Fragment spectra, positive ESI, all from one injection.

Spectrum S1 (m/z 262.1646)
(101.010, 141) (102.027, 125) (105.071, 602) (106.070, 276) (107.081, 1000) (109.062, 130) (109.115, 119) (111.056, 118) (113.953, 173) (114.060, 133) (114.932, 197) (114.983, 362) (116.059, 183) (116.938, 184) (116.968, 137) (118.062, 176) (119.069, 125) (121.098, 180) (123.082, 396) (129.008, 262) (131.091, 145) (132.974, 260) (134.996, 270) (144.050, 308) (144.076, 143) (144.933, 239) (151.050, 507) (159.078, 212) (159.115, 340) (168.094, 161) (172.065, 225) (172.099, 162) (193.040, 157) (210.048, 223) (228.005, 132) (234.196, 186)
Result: Tentative composition C12H24NO5+. Another ion of the same compound would help confirm this. Some main peaks are unassigned, so the spectrum may be mixed. Retention 6.8 min.

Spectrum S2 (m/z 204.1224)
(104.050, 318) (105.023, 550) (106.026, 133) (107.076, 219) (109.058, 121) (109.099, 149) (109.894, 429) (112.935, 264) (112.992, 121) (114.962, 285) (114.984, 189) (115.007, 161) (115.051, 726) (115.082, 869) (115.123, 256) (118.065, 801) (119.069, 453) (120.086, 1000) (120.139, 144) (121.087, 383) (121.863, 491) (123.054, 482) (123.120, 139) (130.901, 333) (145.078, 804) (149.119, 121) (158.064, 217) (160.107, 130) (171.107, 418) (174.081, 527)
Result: Formula: undetermined. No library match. Retention 6.4 min.

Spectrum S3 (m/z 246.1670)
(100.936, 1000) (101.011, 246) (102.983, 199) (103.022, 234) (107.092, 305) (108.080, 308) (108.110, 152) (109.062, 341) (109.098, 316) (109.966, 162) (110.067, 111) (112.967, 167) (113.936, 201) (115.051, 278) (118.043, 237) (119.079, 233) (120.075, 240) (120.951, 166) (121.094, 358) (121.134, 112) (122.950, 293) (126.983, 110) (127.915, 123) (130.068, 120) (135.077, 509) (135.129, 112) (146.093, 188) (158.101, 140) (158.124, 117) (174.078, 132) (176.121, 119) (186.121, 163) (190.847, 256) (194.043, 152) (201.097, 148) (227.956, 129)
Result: Formula: undetermined. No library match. Retention 6.5 min.

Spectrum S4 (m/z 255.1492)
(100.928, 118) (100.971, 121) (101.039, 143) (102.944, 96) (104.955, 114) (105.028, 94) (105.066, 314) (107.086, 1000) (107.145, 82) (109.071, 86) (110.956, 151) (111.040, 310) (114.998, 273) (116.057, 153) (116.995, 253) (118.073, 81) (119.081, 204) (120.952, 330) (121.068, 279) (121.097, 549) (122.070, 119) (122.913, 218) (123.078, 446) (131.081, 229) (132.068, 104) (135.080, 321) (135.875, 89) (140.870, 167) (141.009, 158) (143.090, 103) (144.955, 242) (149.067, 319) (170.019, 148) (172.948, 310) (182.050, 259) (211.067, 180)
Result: By mass alone: 121.097 C4H13N2O2+, 105.066 C3H9N2O2+, 101.039 C8H5+. Formula: undetermined. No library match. Retention 6.4 min.

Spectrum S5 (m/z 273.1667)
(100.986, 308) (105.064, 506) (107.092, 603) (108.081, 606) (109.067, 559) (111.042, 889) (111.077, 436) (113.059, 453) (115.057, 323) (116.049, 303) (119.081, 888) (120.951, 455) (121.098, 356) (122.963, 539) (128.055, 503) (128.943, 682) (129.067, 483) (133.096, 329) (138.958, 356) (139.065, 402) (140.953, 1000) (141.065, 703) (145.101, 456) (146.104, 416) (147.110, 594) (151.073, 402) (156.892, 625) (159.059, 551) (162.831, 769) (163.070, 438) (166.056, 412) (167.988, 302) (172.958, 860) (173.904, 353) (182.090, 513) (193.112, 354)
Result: By mass alone: 145.101 C11H13+, 108.081 C7H10N+. Formula: undetermined. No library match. Retention 6.8 min.

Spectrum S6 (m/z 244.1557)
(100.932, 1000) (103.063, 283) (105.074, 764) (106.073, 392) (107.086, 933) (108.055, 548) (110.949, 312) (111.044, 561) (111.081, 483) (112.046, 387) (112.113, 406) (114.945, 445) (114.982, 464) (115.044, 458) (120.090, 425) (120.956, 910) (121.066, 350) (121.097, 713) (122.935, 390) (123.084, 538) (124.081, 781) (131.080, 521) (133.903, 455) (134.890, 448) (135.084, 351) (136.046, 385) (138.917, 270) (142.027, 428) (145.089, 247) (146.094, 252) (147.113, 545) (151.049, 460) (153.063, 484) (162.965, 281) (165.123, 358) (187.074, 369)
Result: Mass differences fit C5H8O4 to 112.113. By mass alone: 111.081 C7H11O+, 111.044 C6H7O2+, 108.055 C5H6N3+. Formula: undetermined. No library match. Retention 6.4 min.

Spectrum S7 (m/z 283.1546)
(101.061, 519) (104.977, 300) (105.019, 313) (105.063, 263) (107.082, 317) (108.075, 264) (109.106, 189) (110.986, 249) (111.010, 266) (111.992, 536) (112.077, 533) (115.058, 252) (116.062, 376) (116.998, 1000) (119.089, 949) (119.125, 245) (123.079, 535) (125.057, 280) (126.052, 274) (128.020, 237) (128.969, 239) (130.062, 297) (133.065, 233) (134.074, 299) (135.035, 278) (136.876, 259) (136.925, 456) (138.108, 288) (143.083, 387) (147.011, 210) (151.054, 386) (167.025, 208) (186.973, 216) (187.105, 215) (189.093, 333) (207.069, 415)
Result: By mass alone: 133.065 C9H9O+, 107.082 C3H11N2O2+, 105.019 C3H5O4+. Formula: undetermined. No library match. Retention 6.7 min.

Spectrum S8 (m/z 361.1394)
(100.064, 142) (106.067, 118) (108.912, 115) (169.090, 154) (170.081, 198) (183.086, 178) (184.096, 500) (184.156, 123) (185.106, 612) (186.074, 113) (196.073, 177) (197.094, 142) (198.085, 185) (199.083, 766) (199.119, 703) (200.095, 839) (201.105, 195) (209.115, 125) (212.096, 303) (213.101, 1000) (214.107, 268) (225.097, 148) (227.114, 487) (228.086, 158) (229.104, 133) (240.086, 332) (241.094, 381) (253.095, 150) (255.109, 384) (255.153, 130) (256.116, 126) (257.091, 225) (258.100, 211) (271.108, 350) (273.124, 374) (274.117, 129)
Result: Tentative composition C18H21N2O6+. Retention 6.4 min.

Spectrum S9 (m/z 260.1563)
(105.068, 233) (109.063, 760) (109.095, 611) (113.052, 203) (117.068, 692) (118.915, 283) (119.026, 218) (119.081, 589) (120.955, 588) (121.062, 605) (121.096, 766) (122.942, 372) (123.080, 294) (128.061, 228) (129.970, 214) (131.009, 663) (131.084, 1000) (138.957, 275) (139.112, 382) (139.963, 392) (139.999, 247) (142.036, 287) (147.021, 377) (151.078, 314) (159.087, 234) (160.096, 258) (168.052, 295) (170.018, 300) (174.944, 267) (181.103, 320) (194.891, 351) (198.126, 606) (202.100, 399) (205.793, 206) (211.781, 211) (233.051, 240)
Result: Formula: undetermined. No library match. Retention 6.6 min.

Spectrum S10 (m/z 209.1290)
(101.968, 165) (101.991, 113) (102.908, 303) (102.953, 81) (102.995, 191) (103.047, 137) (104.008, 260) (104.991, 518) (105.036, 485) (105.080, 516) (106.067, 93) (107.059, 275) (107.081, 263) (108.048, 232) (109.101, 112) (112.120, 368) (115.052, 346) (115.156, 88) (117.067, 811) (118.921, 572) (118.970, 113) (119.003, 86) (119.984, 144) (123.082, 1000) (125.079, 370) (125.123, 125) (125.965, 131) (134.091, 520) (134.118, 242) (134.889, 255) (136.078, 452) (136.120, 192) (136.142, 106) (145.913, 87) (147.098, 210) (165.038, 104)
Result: Tentative composition C11H17N2O2+. This scan alone may not settle the call. Some main peaks are unassigned, so the spectrum may be mixed. Retention 6.5 min.

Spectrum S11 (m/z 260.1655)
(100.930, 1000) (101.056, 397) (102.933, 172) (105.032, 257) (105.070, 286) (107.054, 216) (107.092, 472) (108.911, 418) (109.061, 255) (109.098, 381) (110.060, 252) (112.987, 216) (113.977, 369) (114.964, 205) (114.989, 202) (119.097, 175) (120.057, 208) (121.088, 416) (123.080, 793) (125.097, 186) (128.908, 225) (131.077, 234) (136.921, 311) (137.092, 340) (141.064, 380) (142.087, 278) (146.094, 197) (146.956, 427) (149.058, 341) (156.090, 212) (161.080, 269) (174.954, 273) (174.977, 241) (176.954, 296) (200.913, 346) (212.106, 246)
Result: By mass alone: 142.087 C7H12NO2+, 110.060 C6H8NO+, 105.070 C8H9+. Formula: undetermined. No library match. Retention 6.9 min.

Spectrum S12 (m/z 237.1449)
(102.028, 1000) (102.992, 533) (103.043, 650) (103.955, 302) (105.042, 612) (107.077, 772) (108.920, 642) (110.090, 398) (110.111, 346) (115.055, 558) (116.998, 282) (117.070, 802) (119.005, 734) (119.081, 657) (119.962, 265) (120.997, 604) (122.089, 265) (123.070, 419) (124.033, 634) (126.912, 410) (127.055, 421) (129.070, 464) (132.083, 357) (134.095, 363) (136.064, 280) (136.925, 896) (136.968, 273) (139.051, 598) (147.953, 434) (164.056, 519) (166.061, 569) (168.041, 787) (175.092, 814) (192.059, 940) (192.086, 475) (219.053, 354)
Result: Mass differences fit C2H7N to 192.086. Formula: undetermined. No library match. Retention 6.7 min.

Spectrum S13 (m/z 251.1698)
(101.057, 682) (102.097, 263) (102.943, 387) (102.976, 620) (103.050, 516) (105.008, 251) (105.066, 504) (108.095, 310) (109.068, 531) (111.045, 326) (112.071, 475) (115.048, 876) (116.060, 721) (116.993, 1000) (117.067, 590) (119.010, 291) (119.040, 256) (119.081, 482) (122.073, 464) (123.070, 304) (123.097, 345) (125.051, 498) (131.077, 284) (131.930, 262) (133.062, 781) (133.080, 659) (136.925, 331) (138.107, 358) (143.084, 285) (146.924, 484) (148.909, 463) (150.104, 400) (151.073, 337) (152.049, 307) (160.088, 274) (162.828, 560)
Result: By mass alone: 105.066 C3H9N2O2+, 103.050 C3H7N2O2+. Formula: undetermined. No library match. Retention 6.5 min.

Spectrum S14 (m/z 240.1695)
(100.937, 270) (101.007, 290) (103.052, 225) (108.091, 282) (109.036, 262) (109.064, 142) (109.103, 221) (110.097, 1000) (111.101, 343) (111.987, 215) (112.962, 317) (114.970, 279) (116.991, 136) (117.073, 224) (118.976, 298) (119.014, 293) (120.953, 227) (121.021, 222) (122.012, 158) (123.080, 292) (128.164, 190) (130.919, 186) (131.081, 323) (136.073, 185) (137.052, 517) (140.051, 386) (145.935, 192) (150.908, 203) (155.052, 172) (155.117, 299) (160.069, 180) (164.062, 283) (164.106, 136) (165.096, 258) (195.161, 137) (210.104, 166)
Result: By mass alone: 110.097 C7H12N+. Formula: undetermined. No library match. Retention 6.9 min.

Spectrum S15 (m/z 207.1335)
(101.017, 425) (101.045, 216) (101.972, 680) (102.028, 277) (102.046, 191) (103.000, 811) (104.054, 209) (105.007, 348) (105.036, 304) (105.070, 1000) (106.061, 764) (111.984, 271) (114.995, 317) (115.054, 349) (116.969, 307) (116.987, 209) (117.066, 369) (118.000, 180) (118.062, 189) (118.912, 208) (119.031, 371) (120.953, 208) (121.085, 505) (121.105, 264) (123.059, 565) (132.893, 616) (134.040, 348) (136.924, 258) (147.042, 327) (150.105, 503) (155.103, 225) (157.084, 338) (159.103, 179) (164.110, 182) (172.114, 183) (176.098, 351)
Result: By mass alone: 117.066 C4H9N2O2+. Formula: undetermined. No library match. Retention 6.8 min.

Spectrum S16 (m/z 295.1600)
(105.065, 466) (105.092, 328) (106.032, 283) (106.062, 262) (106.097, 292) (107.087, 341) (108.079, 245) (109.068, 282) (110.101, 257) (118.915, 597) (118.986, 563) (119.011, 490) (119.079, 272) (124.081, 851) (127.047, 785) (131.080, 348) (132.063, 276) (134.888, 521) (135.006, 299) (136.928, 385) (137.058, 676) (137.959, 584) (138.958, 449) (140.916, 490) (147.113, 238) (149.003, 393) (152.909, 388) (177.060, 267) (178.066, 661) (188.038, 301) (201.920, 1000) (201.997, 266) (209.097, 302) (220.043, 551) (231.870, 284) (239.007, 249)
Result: By mass alone: 147.113 C6H15N2O2+. Formula: undetermined. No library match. Retention 6.6 min.

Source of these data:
Listed for the study as a whole: rat, mouse
Instrument: 6530 QTOF/MS
Preparation in this study: Plasma samples from orally dosed animals analysed by LC-MS/MS on an Agilent 6530 QTOF.
Sample metadata: time: 2 h; material: plasma
Project: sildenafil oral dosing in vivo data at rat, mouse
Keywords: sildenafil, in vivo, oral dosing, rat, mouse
